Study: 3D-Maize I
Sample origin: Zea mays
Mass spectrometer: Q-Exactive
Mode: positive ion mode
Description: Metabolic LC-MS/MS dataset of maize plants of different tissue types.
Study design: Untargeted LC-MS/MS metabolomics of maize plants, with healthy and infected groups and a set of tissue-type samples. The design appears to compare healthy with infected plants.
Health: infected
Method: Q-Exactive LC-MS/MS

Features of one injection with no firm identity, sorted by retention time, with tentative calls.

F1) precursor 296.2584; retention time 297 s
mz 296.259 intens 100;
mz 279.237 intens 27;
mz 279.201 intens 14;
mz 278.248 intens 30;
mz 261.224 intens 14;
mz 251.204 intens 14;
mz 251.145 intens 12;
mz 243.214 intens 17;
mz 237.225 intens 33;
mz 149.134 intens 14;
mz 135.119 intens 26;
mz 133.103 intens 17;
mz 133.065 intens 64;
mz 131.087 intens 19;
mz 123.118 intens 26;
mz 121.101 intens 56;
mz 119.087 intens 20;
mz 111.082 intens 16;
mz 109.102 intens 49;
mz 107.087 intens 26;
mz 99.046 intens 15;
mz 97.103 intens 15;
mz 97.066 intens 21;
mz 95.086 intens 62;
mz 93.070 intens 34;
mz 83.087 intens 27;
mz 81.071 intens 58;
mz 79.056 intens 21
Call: The ion is C18H34NO2+.

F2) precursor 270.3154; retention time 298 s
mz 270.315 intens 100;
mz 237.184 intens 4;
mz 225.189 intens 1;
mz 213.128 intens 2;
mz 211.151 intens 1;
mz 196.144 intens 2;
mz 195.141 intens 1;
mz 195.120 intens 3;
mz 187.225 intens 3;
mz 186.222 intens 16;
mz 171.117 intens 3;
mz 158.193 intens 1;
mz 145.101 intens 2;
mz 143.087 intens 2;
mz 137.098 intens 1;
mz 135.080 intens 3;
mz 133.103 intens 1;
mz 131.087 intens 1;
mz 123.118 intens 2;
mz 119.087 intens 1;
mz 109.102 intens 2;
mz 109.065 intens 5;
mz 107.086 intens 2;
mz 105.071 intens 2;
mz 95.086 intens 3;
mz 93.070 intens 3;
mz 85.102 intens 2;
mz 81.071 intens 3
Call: The ion is C18H40N+.

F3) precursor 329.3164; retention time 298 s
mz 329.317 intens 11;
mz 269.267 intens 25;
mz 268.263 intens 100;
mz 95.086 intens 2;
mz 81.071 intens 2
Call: Likely N,N-dimethyl-3-(tetradecanoylamino)propan-1-amine oxide, CCCCCCCCCCCCCC(=O)NCCC[N+](C)(C)[O-] or a close isomer (C19H40N2O2, [M+H]+). Class: Fatty Acyls.
Structure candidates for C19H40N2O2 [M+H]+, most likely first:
  N,N-dimethyl-3-(tetradecanoylamino)propan-1-amine oxide, CCCCCCCCCCCCCC(=O)NCCC[N+](C)(C)[O-]: 72%
  not listed: 28%
Peak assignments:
  329.317 precursor
  268.263 C17H34NO+

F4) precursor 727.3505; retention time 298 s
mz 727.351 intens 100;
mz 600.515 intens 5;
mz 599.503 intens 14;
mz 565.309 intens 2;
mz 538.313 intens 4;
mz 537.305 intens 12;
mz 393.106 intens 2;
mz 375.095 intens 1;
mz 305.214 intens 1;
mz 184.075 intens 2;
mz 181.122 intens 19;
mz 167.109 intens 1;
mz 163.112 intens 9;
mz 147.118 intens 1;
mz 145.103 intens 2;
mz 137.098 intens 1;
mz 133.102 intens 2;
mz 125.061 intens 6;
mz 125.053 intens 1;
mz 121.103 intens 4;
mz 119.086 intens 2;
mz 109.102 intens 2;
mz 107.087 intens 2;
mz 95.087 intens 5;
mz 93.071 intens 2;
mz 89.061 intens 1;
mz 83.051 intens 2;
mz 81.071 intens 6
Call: By mass alone: 133.102 C10H13+, 119.086 C9H11+, 89.061 C4H9O2+. No confident formula. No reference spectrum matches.

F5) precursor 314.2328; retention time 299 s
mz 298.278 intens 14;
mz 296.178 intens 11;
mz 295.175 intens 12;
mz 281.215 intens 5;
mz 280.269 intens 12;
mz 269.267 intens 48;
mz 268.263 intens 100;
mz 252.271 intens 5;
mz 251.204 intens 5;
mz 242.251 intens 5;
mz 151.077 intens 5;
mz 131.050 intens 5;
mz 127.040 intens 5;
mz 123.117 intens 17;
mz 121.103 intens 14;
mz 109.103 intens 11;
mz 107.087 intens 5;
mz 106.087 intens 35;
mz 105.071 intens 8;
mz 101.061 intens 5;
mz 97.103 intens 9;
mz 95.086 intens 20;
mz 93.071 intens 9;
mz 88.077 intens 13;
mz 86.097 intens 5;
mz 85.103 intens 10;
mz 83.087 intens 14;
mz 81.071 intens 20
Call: Tentative composition C17H32NO4+.

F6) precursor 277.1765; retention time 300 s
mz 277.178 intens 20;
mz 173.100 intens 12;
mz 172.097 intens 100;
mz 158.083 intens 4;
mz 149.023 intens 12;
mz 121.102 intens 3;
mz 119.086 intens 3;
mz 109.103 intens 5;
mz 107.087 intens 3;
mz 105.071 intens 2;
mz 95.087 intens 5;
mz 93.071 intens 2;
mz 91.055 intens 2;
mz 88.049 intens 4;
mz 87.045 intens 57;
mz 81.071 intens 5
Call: Tentative composition C12H25N2O5+.
Peak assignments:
  277.178 precursor
  172.097 C8H14NO3+
  149.023 C8H5O3+
  87.045 C4H7O2+

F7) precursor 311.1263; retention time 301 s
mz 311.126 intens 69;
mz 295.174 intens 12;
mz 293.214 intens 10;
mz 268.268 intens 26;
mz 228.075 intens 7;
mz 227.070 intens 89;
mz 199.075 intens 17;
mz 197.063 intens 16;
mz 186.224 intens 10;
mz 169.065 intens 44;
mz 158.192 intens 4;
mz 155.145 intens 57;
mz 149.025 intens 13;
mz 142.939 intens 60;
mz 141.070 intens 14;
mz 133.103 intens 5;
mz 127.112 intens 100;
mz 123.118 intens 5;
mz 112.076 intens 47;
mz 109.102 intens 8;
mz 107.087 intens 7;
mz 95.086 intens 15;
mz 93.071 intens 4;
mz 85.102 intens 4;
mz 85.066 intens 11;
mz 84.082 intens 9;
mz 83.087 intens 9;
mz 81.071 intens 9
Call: By mass alone: 141.070 C11H9+, 112.076 C6H10NO+, 95.086 C7H11+. No confident formula. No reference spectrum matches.

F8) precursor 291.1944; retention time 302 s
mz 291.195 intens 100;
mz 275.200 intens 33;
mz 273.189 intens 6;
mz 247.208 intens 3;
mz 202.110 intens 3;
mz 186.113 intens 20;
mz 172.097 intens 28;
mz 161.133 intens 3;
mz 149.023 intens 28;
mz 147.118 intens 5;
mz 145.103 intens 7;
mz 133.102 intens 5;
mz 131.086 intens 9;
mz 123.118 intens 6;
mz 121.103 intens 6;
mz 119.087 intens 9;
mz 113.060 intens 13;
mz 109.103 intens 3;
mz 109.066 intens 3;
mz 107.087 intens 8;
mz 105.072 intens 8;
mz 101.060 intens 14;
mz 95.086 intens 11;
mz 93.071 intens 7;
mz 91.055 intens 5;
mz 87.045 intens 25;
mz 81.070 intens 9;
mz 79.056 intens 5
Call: Tentative composition C18H27O3+.

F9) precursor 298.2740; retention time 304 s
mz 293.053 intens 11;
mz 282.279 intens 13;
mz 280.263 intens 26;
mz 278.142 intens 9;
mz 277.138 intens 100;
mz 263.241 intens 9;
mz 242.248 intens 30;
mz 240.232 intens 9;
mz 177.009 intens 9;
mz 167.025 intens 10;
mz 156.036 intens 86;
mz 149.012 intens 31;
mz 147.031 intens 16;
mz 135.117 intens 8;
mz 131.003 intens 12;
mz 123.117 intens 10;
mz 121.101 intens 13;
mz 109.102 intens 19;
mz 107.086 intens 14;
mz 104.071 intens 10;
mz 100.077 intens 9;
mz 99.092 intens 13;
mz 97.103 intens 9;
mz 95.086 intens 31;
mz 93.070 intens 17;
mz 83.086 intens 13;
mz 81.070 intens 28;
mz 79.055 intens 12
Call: The ion is C18H36NO2+. Much of the strong signal is not assigned to this ion.

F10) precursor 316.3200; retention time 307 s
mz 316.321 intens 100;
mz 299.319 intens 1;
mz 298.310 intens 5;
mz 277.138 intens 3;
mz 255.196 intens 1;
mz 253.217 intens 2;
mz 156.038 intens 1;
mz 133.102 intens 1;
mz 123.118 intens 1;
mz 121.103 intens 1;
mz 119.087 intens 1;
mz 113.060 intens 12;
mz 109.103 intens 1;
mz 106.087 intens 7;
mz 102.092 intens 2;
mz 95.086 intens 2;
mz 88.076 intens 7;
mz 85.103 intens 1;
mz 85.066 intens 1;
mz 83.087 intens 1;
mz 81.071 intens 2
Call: The ion is C19H42NO2+. Class: Fatty Acyls.
Peak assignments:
  316.321 precursor
  298.310 C19H40NO+
  95.086 C7H11+
  81.071 C6H9+

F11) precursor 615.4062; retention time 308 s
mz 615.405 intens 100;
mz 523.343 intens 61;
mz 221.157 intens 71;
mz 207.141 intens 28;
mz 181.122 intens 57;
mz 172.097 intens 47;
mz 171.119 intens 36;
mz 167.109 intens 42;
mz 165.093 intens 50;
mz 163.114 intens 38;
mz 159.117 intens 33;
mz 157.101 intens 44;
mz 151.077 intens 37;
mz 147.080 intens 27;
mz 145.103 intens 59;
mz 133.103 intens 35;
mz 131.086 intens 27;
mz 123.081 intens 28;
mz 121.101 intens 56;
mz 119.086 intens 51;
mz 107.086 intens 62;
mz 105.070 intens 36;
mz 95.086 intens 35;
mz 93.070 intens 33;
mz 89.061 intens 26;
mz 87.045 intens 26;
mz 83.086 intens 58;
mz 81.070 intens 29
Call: Tentative composition C40H55O5+.
Peak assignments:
  615.405 precursor
  523.343 C33H47O5+
  181.122 C11H17O2+
  159.117 C12H15+
  157.101 C12H13+
  147.080 C10H11O+
  131.086 C10H11+
  123.081 C8H11O+
  121.101 C9H13+
  119.086 C9H11+
  107.086 C8H11+
  105.070 C8H9+
  95.086 C7H11+
  93.070 C7H9+
  87.045 C4H7O2+
  83.086 C6H11+
  81.070 C6H9+

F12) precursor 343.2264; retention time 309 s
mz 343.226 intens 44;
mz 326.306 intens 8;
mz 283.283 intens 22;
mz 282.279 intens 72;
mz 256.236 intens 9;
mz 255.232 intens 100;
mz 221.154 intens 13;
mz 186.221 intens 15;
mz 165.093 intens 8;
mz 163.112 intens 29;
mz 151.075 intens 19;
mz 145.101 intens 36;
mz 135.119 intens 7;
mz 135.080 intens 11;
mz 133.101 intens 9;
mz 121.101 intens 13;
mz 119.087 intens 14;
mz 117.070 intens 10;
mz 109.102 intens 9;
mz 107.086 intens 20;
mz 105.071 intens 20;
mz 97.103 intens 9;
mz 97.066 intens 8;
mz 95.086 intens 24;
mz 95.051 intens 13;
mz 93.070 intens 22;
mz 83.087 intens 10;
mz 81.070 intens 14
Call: The ion is C22H31O3+. This scan alone may not settle the call.

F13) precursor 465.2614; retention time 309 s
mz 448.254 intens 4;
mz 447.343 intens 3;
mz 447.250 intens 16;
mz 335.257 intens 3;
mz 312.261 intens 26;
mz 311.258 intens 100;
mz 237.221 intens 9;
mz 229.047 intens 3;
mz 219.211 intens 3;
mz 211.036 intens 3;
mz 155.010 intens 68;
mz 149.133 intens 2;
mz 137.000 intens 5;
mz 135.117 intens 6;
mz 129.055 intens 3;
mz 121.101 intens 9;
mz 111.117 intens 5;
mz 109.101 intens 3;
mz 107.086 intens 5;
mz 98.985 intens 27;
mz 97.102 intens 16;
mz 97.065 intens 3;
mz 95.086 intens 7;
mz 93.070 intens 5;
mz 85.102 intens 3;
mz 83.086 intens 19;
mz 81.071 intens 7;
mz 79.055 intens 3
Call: Tentative composition C22H42O8P+. Class: Glycerophospholipids.
Peak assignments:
  447.250 C22H40O7P+
  311.258 C19H35O3+
  237.221 C16H29O+
  155.010 C3H8O5P+
  137.000 C3H6O4P+
  135.117 C10H15+
  121.101 C9H13+
  111.117 C8H15+
  107.086 C8H11+
  98.985 H4O4P+
  97.102 C7H13+
  95.086 C7H11+
  93.070 C7H9+
  83.086 C6H11+
  81.071 C6H9+

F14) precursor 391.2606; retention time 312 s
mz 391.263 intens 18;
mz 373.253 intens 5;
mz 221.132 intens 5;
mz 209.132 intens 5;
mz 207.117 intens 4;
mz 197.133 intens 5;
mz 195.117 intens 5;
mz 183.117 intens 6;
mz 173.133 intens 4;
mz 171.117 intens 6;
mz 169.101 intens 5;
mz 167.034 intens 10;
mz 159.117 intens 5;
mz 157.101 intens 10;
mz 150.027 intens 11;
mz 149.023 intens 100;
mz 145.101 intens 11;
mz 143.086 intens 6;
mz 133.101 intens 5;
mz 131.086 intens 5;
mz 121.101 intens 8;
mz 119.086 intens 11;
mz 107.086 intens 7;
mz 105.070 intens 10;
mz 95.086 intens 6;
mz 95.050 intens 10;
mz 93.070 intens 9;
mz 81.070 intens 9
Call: By mass alone: 171.117 C13H15+, 169.101 C13H13+, 159.117 C12H15+, 157.101 C12H13+, 145.101 C11H13+, 143.086 C11H11+, 133.101 C10H13+, 131.086 C10H11+, 121.101 C9H13+, 119.086 C9H11+, 107.086 C8H11+, 105.070 C8H9+, 95.086 C7H11+, 95.050 C6H7O+, 93.070 C7H9+, 81.070 C6H9+. Formula candidates: C20H40O5P+ 0.48; C22H35N2O4+ 0.35. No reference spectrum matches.

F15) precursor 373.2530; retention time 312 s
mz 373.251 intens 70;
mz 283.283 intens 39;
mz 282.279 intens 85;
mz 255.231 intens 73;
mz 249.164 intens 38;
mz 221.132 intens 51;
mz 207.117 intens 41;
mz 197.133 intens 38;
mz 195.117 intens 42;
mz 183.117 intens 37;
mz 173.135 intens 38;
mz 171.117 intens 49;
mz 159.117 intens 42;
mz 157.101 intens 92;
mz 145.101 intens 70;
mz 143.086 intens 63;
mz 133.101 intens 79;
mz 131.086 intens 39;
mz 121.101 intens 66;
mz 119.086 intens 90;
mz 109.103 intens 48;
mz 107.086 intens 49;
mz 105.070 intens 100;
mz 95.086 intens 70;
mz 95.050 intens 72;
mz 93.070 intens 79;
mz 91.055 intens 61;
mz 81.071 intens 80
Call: Formula candidates: C27H33O+ 0.76. If C27H33O+: main product ions: 249.164 C19H21+, 221.132 C17H17+, 207.117 C16H15+, 197.133 C15H17+, 195.117 C15H15+, 183.117 C14H15+, 171.117 C13H15+, 159.117 C12H15+, 157.101 C12H13+, 145.101 C11H13+, 143.086 C11H11+, 133.101 C10H13+, 131.086 C10H11+, 121.101 C9H13+, 119.086 C9H11+, 107.086 C8H11+, 105.070 C8H9+, 95.086 C7H11+, 95.050 C6H7O+, 93.070 C7H9+, 91.055 C7H7+, 81.071 C6H9+. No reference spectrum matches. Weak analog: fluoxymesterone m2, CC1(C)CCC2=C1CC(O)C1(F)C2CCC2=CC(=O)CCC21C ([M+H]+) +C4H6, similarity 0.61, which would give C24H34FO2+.

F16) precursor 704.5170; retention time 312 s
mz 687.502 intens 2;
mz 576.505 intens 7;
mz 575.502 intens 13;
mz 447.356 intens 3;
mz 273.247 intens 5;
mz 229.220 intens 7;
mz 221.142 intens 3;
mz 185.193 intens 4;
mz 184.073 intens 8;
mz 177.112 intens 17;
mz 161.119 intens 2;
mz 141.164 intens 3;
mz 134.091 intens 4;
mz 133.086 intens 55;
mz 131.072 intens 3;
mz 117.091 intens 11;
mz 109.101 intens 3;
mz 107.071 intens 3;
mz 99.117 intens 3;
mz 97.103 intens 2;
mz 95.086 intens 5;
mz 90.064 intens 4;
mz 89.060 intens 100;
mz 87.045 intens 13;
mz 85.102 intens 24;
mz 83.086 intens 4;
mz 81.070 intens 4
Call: [M+NH4]+ of C34H70O13; a weak lead is CCCCCCCCCCOCCOCCOCCOCCOCCOCCOCCOCCOCCOCCOCCOCCO or something close to it. Class: Organooxygen compounds.
Structure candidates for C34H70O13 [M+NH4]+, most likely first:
  CCCCCCCCCCOCCOCCOCCOCCOCCOCCOCCOCCOCCOCCOCCOCCO: 53%
  not listed: 47%
Peak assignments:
  177.112 C8H17O4+
  133.086 C6H13O3+
  117.091 C6H13O2+
  95.086 C7H11+
  89.060 C4H9O2+
  87.045 C4H7O2+
  85.102 C6H13+
  83.086 C6H11+
  81.070 C6H9+

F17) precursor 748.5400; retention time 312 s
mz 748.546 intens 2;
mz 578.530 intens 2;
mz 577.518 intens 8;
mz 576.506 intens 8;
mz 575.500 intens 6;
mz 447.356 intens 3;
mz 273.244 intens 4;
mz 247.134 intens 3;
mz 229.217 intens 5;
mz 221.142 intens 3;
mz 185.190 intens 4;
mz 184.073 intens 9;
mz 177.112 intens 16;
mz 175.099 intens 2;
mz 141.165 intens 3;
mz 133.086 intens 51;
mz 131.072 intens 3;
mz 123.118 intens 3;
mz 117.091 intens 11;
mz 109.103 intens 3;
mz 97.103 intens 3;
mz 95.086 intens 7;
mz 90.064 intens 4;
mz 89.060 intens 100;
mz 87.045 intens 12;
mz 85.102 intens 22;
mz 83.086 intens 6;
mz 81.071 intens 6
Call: Tentative composition C36H78NO14+.
Structure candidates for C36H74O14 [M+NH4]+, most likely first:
  CCCCCCCCCCOCCOCCOCCOCCOCCOCCOCCOCCOCCOCCOCCOCCOCCO: 34%
  not listed: 66%
Peak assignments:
  748.546 precursor
  229.217 C14H29O2+
  177.112 C8H17O4+
  133.086 C6H13O3+
  117.091 C6H13O2+
  95.086 C7H11+
  89.060 C4H9O2+
  87.045 C4H7O2+
  85.102 C6H13+
  83.086 C6H11+

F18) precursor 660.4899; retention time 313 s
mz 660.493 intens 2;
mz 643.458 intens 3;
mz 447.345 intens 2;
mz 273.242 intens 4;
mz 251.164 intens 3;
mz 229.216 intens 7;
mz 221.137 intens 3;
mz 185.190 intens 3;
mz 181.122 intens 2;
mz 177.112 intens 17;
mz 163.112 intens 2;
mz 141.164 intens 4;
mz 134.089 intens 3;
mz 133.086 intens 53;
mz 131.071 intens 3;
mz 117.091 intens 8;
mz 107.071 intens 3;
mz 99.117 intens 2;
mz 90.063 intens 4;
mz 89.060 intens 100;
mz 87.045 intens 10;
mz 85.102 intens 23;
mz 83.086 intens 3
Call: [M+NH4]+ of C32H66O12; a weak lead is CCCCCCCCCCOCCOCCOCCOCCOCCOCCOCCOCCOCCOCCOCCO or something close to it. Class: Organooxygen compounds.
Structure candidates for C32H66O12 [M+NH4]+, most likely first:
  CCCCCCCCCCOCCOCCOCCOCCOCCOCCOCCOCCOCCOCCOCCO: 58%
  not listed: 42%
Peak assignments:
  660.493 precursor
  273.242 C16H33O3+
  229.216 C14H29O2+
  177.112 C8H17O4+
  133.086 C6H13O3+
  117.091 C6H13O2+
  89.060 C4H9O2+
  87.045 C4H7O2+
  85.102 C6H13+

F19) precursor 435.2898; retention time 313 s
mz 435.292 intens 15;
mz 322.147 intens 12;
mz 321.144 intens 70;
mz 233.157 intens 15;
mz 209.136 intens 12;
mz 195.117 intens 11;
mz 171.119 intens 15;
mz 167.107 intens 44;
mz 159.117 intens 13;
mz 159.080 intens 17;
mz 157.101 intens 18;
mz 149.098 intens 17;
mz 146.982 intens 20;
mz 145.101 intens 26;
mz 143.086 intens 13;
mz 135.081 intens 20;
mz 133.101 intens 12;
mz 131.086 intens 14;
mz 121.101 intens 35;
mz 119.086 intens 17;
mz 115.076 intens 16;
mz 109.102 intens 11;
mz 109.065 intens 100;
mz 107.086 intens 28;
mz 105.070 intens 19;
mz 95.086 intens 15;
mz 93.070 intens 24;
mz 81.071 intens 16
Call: Tentative composition C29H39O3+. This scan alone may not settle the call.
Peak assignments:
  435.292 precursor
  195.117 C15H15+
  167.107 C10H15O2+
  159.117 C12H15+
  159.080 C11H11O+
  157.101 C12H13+
  145.101 C11H13+
  143.086 C11H11+
  135.081 C9H11O+
  133.101 C10H13+
  131.086 C10H11+
  121.101 C9H13+
  119.086 C9H11+
  115.076 C6H11O2+
  109.102 C8H13+
  109.065 C7H9O+
  107.086 C8H11+
  105.070 C8H9+
  95.086 C7H11+
  93.070 C7H9+
  81.071 C6H9+
